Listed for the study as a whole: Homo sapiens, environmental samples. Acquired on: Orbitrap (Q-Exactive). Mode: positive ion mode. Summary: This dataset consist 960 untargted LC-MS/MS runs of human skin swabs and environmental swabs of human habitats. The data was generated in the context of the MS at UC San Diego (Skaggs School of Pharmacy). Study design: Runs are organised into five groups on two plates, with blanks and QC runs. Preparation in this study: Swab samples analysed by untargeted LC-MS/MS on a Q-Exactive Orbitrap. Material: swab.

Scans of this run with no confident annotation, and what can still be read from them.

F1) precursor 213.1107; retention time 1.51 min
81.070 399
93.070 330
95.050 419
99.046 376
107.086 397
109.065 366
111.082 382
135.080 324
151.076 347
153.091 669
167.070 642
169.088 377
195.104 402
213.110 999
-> Neutral losses: C2H6O to 167.070, C2H4O2 to 153.091. By mass alone: 151.076 C9H11O2+, 135.080 C9H11O+, 109.065 C7H9O+, 107.086 C8H11+, 95.050 C6H7O+, 93.070 C7H9+, 81.070 C6H9+.

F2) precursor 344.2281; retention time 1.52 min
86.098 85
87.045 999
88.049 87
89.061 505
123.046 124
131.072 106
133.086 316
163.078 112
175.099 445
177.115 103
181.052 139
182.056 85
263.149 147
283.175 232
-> Ion formula C14H34NO8+; adduct and structure open. Likely class: Organooxygen compounds. A better scan would help confirm this.
Peak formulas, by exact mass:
283.175 C12H27O7+
263.149 C12H23O6+
177.115 C11H15NO+•
175.099 C11H13NO+•
133.086 C6H13O3+
87.045 C4H7O2+

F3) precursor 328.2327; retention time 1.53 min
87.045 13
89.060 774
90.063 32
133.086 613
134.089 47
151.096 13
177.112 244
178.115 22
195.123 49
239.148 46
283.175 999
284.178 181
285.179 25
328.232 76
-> [M+NH4]+ of C14H30O7; best candidate, uncertain: CCOCCOCCOCCOCCOCCOCCO. Likely class: Organooxygen compounds.
Possible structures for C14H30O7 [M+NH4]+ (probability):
CCOCCOCCOCCOCCOCCOCCO 62%
something else 38%
Peak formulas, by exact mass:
328.232 C14H34NO7+ precursor
283.175 C12H27O7+
239.148 C10H23O6+
195.123 C8H19O5+
177.112 C8H17O4+
133.086 C6H13O3+
89.060 C4H9O2+

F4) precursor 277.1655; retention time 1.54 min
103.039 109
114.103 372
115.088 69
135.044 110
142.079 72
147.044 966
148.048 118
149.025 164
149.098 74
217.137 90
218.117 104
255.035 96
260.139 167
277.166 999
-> Likely Coumaroyl agmatine, NC(N)=NCCCCNC(=O)C=Cc1ccc(O)cc1 or a close isomer (C14H20N4O2, [M+H]+). Likely class: Cinnamic acids and derivatives.
Possible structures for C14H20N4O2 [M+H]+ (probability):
Coumaroyl agmatine, NC(N)=NCCCCNC(=O)C=Cc1ccc(O)cc1 46%
something else 54%
Peak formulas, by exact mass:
277.166 C14H21N4O2+ precursor
260.139 C14H18N3O2+
218.117 C13H16NO2+
147.044 C9H7O2+
135.044 C8H7O2+
114.103 C5H12N3+

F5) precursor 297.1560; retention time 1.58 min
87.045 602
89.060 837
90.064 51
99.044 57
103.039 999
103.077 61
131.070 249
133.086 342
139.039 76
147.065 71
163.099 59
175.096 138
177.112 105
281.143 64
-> Reads as magnesium adduct ion (MgC17H23NO2+).

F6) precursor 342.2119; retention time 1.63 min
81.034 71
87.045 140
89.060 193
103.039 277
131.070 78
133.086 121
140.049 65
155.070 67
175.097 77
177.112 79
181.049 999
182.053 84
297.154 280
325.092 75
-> Best ion formula, uncertain: C14H32NO8+.
Peak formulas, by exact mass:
297.154 C12H25O8+
181.049 C9H9O4+
177.112 C8H17O4+
175.097 C8H15O4+
155.070 C8H11O3+
133.086 C6H13O3+
131.070 C6H11O3+
103.039 C4H7O3+
89.060 C4H9O2+
87.045 C4H7O2+
81.034 C5H5O+

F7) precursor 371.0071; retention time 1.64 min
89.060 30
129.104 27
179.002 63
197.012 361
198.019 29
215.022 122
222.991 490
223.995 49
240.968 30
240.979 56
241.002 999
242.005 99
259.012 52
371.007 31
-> Reads as metal adduct ion.

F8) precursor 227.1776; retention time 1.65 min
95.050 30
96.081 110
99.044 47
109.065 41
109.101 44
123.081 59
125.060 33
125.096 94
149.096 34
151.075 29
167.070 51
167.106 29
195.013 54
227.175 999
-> By mass alone: 109.101 C8H13+, 109.065 C7H9O+, 99.044 C5H7O2+, 96.081 C6H10N+, 95.050 C6H7O+.

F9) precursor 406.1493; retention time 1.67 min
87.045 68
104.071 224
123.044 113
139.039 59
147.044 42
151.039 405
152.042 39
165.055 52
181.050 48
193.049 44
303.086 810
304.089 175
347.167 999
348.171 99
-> Ion C20H24NO8+, likely [M+H]+ of C20H23NO8; structure open.
Possible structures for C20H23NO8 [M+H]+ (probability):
O=C(O)CCCNCc1c(O)cc(O)c2c1OC(c1ccc(O)c(O)c1)C(O)C2 (in silico) 14%
something else 86%
Peak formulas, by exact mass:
303.086 C16H15O6+
193.049 C10H9O4+
181.050 C9H9O4+
165.055 C9H9O3+
151.039 C8H7O3+
147.044 C9H7O2+
139.039 C7H7O3+
123.044 C7H7O2+
104.071 C4H10NO2+
87.045 C4H7O2+

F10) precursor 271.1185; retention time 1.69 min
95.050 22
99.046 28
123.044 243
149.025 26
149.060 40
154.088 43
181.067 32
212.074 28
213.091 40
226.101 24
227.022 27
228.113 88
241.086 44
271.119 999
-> Neutral losses: HNCO to 228.113. By mass alone: 123.044 C7H7O2+, 95.050 C6H7O+. Tentative formulas, best first: C14H15N4O2+ (score 0.21, explains 44%).

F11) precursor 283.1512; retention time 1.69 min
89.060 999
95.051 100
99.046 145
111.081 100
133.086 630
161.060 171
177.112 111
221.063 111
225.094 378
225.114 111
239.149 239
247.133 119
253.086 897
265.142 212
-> By mass alone: 133.086 C6H13O3+, 111.081 C7H11O+, 89.060 C4H9O2+.

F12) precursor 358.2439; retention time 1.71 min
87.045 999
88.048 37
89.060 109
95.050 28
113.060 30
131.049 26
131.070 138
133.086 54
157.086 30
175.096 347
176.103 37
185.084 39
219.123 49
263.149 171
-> Best ion formula, uncertain: C15H36NO8+. A better scan would help confirm this.
Peak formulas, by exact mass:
263.149 C12H23O6+
175.096 C8H15O4+
133.086 C6H13O3+
131.070 C6H11O3+
89.060 C4H9O2+
87.045 C4H7O2+

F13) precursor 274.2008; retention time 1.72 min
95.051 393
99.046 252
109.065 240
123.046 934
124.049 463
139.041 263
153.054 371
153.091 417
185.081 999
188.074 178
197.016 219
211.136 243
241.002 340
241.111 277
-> Best ion formula, uncertain: C14H28NO4+. A better scan would help confirm this. Some main peaks are unassigned, so the spectrum may be mixed.

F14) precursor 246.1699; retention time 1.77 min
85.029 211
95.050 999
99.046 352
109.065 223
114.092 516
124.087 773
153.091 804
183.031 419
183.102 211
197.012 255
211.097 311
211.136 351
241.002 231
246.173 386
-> Ion formula C12H24NO4+; adduct and structure open.

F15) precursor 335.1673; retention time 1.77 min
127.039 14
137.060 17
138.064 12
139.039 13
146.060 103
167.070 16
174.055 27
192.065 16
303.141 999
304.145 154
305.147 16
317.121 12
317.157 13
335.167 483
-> Neutral losses: CH4O to 303.141. Tentative formulas, best first: C19H27O3S+ (score 0.28, explains 54%).

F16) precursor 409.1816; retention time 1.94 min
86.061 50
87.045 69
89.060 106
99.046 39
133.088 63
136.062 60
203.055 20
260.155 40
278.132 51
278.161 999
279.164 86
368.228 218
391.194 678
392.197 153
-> By mass alone: 136.062 C5H6N5+, 89.060 C4H9O2+, 87.045 C4H7O2+.

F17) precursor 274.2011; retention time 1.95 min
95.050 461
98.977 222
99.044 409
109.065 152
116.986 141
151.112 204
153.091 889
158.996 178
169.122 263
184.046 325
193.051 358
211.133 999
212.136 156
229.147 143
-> Ion C14H28NO4+, likely [M+NH4]+ of C14H24O4; structure open.

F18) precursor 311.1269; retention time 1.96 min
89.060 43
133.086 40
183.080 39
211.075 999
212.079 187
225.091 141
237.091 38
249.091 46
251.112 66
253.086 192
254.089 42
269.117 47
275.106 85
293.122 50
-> Best ion formula, uncertain: C19H19O4+. The call may need more than this one scan.
Peak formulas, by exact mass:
275.106 C19H15O2+
269.117 C17H17O3+
253.086 C16H13O3+
249.091 C17H13O2+
225.091 C15H13O2+
211.075 C14H11O2+

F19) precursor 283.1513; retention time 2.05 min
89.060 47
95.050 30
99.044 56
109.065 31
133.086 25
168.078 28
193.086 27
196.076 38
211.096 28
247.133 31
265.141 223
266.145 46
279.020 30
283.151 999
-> Ion C13H24NaO5+, likely [M+Na]+ of C13H24O5; structure open.
Peak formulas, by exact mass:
283.151 C13H24NaO5+ precursor
265.141 C13H22NaO4+
133.086 C6H13O3+
109.065 C7H9O+
99.044 C5H7O2+
95.050 C6H7O+
89.060 C4H9O2+

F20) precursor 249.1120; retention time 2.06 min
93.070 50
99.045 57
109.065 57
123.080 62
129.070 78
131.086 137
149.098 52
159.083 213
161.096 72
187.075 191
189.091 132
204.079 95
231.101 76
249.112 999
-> Ion formula C14H17O4+; adduct and structure open.
Peak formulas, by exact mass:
249.112 C14H17O4+ precursor
231.101 C14H15O3+
204.079 C12H12O3+•
189.091 C12H13O2+
187.075 C12H11O2+
161.096 C11H13O+
131.086 C10H11+
129.070 C10H9+
123.080 C8H11O+
109.065 C7H9O+
93.070 C7H9+

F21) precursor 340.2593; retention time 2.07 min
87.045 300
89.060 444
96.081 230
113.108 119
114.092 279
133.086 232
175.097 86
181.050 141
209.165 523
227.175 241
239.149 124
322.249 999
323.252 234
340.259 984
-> Ion C18H34N3O3+, likely [M+H]+ of C18H33N3O3; structure open.
Possible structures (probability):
O=C1CCCCCNC(=O)CCCCCNC(=O)CCCCCN1 as [M+H]+ 47%
6-[6-(6-aminohexanoylamino)hexanoylamino]hexanoic acid, NCCCCCC(=O)NCCCCCC(=O)NCCCCCC(=O)O as [M+H-H2O]+ 9%
something else 44%
Peak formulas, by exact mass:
340.259 C18H34N3O3+ precursor
322.249 C18H32N3O2+
227.175 C12H23N2O2+
209.165 C12H21N2O+
114.092 C6H12NO+
113.108 C6H13N2+
96.081 C6H10N+
87.045 C4H7O2+

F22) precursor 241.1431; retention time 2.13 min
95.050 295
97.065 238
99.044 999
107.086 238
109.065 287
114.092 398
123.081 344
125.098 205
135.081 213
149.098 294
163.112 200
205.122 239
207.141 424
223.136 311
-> Ion C13H21O4+, likely [M+H]+ of C13H20O4; structure open.
Peak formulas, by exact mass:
205.122 C13H17O2+
163.112 C11H15O+
135.081 C9H11O+
123.081 C8H11O+
109.065 C7H9O+
107.086 C8H11+
99.044 C5H7O2+
97.065 C6H9O+
95.050 C6H7O+

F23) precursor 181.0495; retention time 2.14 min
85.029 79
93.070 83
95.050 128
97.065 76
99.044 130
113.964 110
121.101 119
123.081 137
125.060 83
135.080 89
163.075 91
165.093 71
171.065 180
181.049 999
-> Ion formula C9H9O4+; adduct and structure open. Possibly formed in the source.

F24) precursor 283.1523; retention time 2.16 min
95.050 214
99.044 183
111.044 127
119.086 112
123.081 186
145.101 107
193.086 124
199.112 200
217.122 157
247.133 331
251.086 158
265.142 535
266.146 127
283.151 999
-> Best ion formula, uncertain: C13H24NaO5+. A better scan would help confirm this.

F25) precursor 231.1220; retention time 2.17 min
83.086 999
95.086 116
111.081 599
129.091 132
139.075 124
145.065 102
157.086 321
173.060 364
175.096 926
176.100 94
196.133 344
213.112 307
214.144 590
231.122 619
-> Ion formula C11H19O5+; adduct and structure open. A better scan would help confirm this.
Possible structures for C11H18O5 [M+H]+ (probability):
8-(oxiran-2-ylmethoxy)-8-oxooctanoic acid, O=C(O)CCCCCCC(=O)OCC1CO1 20%
something else 80%
Peak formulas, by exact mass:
231.122 C11H19O5+ precursor
213.112 C11H17O4+
175.096 C8H15O4+
157.086 C8H13O3+
145.065 C10H9O+
139.075 C8H11O2+
129.091 C7H13O2+
111.081 C7H11O+
95.086 C7H11+
83.086 C6H11+

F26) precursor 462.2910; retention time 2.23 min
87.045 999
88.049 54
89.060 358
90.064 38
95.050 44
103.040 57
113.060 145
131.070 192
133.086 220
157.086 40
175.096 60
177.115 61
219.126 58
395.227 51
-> Ion C19H44NO11+, likely [M+NH4]+ of C19H40O11; structure open. Likely class: Organooxygen compounds.
Possible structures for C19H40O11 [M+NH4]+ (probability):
COC(O)COCCOCCOCCOCCOCCOCCOCCOCCO 18%
OCCOCCOCCOCCOCCOCCOCCOCCOCCOCO 5%
something else 77%
Peak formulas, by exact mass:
395.227 C18H35O9+
175.096 C8H15O4+
157.086 C8H13O3+
133.086 C6H13O3+
131.070 C6H11O3+
113.060 C6H9O2+
103.040 C4H7O3+
95.050 C6H7O+
89.060 C4H9O2+
87.045 C4H7O2+

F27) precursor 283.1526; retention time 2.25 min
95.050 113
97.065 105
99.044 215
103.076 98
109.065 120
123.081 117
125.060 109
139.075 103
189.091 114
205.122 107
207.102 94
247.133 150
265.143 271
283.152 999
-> Neutral losses: H2O to 265.143, 2 H2O to 247.133. By mass alone: 125.060 C7H9O2+, 123.081 C8H11O+, 109.065 C7H9O+, 103.076 C5H11O2+, 99.044 C5H7O2+, 97.065 C6H9O+, 95.050 C6H7O+.

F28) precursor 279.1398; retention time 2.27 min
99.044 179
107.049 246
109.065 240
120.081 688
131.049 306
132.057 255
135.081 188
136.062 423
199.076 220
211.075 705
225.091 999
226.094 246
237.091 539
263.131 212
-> By mass alone: 136.062 C5H6N5+, 135.081 C9H11O+, 109.065 C7H9O+, 107.049 C7H7O+, 99.044 C5H7O2+.

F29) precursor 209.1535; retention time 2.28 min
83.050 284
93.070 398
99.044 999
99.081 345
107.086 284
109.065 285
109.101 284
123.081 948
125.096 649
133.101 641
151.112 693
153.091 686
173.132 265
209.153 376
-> Ion formula C13H21O2+; adduct and structure open. A better scan would help confirm this.
Peak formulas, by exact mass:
209.153 C13H21O2+ precursor
173.132 C13H17+
153.091 C9H13O2+
151.112 C10H15O+
133.101 C10H13+
125.096 C8H13O+
123.081 C8H11O+
109.101 C8H13+
109.065 C7H9O+
107.086 C8H11+
99.081 C6H11O+
99.044 C5H7O2+
93.070 C7H9+
83.050 C5H7O+
